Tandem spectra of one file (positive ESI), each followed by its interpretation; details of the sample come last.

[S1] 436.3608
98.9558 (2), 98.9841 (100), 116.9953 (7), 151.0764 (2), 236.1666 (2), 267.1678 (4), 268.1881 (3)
Tentative composition C24H52O4P+. What was isolated is the M+1 isotope of that ion. Confidence 0.60. Observed at 9.2 min.

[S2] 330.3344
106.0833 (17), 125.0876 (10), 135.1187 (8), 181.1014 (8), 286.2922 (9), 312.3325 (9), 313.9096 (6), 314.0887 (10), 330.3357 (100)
Tentative composition C20H44NO2+. This scan alone may not settle the call. Observed at 7.0 min.

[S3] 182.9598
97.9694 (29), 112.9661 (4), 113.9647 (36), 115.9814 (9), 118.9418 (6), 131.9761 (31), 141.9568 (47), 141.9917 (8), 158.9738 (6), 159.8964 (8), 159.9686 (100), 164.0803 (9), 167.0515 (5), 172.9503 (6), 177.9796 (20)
Reads as inorganic or metal-containing ion. Confidence 0.80. Observed at 1.2 min.

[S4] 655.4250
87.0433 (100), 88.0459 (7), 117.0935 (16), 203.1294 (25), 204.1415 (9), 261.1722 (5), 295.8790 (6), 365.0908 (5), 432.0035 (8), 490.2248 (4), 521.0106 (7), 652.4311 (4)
Tentative composition C32H63O13+. Confidence 0.68. Observed at 6.2 min.
Possible structures for C32H62O13 [M+H]+ (probability): C=CCOC(C)COC(C)COC(C)COC(C)COC(C)COC(C)COC(C)COC(C)COC(=O)OCC(CO)CO 0.14; CCCCCCCCCC(=O)OCCOCCOCCOCCOCCOCCOCCOCCOCCOCCOC(C)=O 0.03; not listed 0.83
Annotated peaks: 87.0433 C4H7O2+

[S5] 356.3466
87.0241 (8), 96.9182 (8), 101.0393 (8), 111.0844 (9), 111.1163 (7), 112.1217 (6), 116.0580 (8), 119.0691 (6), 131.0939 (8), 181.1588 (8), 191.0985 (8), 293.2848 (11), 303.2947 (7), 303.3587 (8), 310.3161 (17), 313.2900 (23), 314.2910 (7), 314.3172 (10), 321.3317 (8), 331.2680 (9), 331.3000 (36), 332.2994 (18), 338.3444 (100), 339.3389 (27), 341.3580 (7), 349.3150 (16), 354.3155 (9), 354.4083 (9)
By mass alone: 119.0691 C5H11O3+, 111.1163 C8H15+, 101.0393 C8H5+. No formula scored well. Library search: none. Observed at 7.1 min.

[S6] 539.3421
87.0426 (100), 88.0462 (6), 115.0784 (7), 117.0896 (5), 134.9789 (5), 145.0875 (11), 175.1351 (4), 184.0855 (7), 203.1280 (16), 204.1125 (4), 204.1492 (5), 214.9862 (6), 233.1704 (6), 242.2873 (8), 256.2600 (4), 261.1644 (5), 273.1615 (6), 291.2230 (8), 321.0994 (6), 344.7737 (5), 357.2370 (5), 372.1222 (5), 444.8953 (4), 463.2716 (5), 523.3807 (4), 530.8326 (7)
Tentative composition C26H51O11+. This ion alone may not settle the call. Observed at 5.6 min.

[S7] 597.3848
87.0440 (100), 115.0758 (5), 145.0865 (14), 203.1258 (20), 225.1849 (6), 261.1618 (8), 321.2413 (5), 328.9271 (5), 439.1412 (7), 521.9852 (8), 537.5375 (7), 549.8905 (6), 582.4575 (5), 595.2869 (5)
By mass alone: 145.0865 C7H13O3+, 115.0758 C6H11O2+, 87.0440 C4H7O2+. No formula scored well. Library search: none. Observed at 5.9 min.

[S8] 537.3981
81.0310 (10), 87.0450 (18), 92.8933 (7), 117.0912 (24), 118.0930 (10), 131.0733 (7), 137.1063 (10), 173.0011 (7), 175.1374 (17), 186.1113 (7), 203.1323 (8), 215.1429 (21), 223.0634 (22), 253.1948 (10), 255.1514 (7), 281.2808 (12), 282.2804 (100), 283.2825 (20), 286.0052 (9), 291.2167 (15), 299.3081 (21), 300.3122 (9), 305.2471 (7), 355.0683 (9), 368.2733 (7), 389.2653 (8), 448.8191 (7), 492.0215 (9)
By mass alone: 137.1063 C8H13N2+, 117.0912 C6H13O2+. No formula scored well. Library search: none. Observed at 8.7 min.

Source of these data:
Instrument: maXis
Study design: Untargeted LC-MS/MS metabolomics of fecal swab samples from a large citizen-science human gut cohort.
Run type: blank
Study: AmericanGut3K dataset
